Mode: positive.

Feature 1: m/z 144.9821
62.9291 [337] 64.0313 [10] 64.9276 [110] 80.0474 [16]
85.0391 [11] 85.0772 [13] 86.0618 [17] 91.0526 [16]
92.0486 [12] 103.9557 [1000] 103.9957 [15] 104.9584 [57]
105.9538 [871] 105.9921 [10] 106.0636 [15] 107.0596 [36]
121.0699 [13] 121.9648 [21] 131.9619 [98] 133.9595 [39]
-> Reads as inorganic or metal-containing ion. Estimated probability 0.80. Elutes at 833 s.

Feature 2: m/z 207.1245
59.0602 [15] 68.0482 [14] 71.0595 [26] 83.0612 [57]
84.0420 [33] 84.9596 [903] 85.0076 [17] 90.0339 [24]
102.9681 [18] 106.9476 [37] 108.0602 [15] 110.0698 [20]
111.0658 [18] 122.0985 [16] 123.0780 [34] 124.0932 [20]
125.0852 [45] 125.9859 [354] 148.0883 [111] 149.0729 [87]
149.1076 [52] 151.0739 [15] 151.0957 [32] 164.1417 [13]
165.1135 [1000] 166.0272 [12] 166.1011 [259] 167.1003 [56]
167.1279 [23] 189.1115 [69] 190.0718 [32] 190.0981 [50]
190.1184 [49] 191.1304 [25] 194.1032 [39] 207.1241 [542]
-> Ion formula probably C10H15N4O+. A better scan would help confirm this. Elutes at 800 s.

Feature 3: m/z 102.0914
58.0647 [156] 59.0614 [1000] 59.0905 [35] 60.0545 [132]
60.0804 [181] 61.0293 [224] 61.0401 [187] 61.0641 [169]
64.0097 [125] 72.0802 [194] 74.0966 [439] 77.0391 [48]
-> Composition C5H12NO+; not identified further. Elutes at 790 s.

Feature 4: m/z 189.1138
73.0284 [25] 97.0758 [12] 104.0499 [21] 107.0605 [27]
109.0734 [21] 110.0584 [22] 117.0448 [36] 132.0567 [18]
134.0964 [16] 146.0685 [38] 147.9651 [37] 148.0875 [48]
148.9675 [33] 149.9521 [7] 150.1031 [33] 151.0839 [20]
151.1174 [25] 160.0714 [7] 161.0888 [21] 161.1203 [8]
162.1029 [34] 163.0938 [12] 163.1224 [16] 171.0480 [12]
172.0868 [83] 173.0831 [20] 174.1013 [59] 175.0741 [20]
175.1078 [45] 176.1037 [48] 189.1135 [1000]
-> Ion formula probably C10H13N4+. Elutes at 815 s.

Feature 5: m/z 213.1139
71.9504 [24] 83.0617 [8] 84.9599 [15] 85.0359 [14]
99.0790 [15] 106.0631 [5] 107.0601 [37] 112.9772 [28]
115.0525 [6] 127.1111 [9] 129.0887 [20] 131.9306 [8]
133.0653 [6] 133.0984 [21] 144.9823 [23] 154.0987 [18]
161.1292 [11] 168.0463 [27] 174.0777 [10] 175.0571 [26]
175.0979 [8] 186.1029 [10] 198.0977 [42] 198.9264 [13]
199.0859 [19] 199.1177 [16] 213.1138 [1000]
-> Ion formula probably C12H13N4+. May be an in-source fragment. Elutes at 834 s.

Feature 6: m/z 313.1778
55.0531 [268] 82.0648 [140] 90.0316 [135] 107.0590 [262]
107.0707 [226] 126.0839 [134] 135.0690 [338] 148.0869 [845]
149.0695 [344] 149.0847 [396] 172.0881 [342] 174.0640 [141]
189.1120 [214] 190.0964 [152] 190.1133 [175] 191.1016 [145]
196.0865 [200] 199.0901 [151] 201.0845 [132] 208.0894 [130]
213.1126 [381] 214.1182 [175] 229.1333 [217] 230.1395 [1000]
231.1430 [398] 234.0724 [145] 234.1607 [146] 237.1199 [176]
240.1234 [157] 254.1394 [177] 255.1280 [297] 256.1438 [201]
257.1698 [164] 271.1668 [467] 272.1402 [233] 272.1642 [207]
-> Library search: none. Formula: undetermined. Mass differences fit C2H2O to 271.1668. By mass alone: 148.0869 C8H10N3+, 107.0707 C4H11O3+, 82.0648 C5H8N+. Elutes at 811 s.

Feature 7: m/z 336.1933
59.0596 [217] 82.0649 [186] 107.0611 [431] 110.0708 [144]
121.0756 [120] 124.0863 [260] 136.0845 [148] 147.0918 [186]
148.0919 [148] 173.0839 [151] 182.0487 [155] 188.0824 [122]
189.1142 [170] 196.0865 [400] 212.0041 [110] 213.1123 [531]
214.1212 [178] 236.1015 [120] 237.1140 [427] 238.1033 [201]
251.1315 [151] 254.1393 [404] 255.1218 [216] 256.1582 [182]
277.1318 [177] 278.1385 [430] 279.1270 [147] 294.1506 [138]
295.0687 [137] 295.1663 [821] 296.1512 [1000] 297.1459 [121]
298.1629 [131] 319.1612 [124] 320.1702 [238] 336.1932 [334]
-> Ion formula probably C18H22N7+. A better scan would help confirm this. Elutes at 814 s.

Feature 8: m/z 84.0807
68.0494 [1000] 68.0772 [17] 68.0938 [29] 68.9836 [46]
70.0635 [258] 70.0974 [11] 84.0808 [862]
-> Ion formula probably C5H10N+. Estimated probability 0.77. Elutes at 838 s.
Annotated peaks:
  84.0808 C5H10N+ (precursor)
  68.0494 C4H6N+ (loss of CH4)

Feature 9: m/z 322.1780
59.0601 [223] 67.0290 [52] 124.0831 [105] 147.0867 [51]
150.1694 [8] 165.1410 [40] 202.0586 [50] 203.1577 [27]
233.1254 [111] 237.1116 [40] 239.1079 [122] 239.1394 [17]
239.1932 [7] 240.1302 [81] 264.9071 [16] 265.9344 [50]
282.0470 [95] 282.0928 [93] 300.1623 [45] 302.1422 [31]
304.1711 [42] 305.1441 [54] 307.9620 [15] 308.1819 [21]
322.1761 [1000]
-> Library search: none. Formula: undetermined. By mass alone: 67.0290 C3H3N2+, 59.0601 C2H7N2+. Elutes at 839 s.

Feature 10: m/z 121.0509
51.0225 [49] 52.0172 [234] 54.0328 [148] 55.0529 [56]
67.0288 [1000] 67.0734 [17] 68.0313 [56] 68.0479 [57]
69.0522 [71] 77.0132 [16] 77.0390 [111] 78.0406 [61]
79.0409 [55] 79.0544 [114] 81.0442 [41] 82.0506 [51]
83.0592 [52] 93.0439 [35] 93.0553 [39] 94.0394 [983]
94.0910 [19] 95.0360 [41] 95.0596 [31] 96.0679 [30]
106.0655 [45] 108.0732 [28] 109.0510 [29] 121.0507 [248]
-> Ion formula probably C5H5N4+. A better scan would help confirm this. Estimated probability 0.71. Elutes at 837 s.
Annotated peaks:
  121.0507 C5H5N4+ (precursor)
  94.0394 C4H4N3+ (loss of HCN)
  81.0442 C4H5N2+ (loss of CN2)
  67.0288 C3H3N2+ (loss of C2H2N2)
  54.0328 C3H4N+ (loss of C2HN3)
  52.0172 C3H2N+ (loss of C2H3N3)

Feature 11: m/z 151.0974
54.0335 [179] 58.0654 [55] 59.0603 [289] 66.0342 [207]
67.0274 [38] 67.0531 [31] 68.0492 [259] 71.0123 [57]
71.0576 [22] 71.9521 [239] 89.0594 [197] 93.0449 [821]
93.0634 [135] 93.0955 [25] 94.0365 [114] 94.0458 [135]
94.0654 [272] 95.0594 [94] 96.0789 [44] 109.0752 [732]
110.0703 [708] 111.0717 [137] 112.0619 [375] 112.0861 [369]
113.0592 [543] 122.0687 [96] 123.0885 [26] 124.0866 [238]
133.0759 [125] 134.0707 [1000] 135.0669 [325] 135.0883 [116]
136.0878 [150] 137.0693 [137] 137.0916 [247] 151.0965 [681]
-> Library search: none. Formula: undetermined. Mass differences fit NH3 to 134.0707, HCN to 124.0866. By mass alone: 134.0707 C7H8N3+, 124.0866 C6H10N3+, 94.0654 C6H8N+, 93.0449 C5H5N2+, 89.0594 C4H9O2+, 68.0492 C4H6N+, 66.0342 C4H4N+, 58.0654 C3H8N+, 54.0335 C3H4N+. Possible markers: 89.0594 (polyethylene glycol unit). Elutes at 793 s.

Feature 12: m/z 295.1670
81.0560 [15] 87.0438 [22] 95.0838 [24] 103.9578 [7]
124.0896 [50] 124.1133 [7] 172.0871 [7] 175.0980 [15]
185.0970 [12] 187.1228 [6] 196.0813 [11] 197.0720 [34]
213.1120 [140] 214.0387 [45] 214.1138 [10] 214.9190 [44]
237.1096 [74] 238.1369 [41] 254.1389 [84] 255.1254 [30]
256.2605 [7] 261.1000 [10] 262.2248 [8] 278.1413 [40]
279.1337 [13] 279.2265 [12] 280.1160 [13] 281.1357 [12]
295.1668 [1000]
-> Ion formula probably C16H19N6+. Elutes at 839 s.

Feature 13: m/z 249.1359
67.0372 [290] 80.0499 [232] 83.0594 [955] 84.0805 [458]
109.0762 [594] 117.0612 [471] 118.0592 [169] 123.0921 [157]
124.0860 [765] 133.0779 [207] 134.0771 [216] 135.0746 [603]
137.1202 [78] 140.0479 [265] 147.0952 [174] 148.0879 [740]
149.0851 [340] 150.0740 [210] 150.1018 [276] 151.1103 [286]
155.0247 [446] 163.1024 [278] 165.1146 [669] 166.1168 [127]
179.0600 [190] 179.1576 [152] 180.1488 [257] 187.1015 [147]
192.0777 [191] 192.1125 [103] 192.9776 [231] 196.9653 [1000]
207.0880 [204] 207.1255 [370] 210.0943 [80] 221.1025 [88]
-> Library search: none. Formula: undetermined. Mass differences fit C2H2O to 207.1255, C3H6 to 207.0880. By mass alone: 123.0921 C7H11N2+, 109.0762 C6H9N2+, 84.0805 C5H10N+, 80.0499 C5H6N+. Possible markers: 84.0805 (lysine or pipecolate immonium). Elutes at 788 s.

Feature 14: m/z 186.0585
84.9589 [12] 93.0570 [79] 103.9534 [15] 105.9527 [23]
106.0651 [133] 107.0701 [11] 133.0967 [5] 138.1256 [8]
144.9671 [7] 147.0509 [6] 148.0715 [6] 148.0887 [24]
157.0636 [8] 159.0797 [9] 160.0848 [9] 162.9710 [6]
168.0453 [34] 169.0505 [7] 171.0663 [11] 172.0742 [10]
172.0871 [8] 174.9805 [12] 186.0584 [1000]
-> C8H12NO2S+; most likely C8H11NO2S as [M+H]+. No structure assigned. A better scan would help confirm this. Estimated probability 0.93. Elutes at 821 s.
Annotated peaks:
  186.0584 C8H12NO2S+ (precursor)
  106.0651 C7H8N+ (loss of CH4O2S)
  93.0570 C6H7N+•

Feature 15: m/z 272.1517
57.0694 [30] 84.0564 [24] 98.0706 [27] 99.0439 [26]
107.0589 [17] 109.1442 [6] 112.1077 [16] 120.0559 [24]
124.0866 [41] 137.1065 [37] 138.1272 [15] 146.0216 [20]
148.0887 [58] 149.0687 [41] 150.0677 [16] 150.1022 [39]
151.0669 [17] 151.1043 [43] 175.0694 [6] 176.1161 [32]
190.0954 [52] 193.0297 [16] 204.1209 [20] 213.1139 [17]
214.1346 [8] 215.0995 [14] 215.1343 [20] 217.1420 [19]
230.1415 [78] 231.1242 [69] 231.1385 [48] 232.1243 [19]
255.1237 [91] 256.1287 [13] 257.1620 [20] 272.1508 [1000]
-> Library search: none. Candidate ion formulas, none certain: C14H18N5O+ (58% of fragment height). The first would be C14H17N5O as [M+H]+. If C14H18N5O+: fragment formulas: 255.1237 C14H15N4O+, 231.1242 C12H15N4O+, 214.1346 C13H16N3+, 213.1139 C12H13N4+, 150.1022 C8H12N3+, 137.1065 C8H13N2+, 124.0866 C6H10N3+, 120.0559 C6H6N3+, 98.0706 C4H8N3+, 84.0564 C3H6N3+, 57.0694 C4H9+. Mass differences fit NH3 to 255.1237, C2H2O to 230.1415. Elutes at 829 s.

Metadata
Organism: Mus musculus
Study design: Metabolite profiles of mouse gastric antrum and corpus tissue are compared with their isolated glands. The design supports comparing antrum with corpus, and each tissue with its isolated glands.
Material: gastric antrum isolated glands
Method: lipidomics CSH positive MS/MS
Project: Metabolomics Workbench ST000354 - GNPS - Metabolite comparison of mouse gastric tissue and glands
MassIVE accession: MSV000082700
